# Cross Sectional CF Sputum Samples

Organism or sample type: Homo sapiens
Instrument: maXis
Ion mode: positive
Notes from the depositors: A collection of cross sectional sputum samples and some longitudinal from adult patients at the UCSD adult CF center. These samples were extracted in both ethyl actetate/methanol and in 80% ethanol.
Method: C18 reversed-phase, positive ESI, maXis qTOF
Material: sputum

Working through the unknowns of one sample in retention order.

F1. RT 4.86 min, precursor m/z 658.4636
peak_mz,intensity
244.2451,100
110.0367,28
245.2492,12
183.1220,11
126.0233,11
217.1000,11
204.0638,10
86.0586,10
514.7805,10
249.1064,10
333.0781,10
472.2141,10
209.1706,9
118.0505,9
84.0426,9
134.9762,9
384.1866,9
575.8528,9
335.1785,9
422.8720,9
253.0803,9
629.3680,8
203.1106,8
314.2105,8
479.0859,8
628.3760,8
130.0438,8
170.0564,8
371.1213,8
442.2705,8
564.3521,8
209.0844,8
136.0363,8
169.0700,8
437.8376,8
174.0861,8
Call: Low-mass fragments fit 174.0861 C6H12N3O3+, 118.0505 C4H8NO3+.

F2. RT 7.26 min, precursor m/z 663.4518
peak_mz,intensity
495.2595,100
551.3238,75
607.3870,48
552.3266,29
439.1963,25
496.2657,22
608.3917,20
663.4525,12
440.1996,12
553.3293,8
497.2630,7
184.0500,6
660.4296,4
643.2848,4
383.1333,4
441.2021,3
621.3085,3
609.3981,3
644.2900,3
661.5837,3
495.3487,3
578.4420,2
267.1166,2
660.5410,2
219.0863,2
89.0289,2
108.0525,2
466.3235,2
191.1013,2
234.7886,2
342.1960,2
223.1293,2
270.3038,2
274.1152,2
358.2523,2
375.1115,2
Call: Composition C42H64O4P+; not identified further. A better scan would help confirm this. Much of the strong signal is not assigned to this ion.
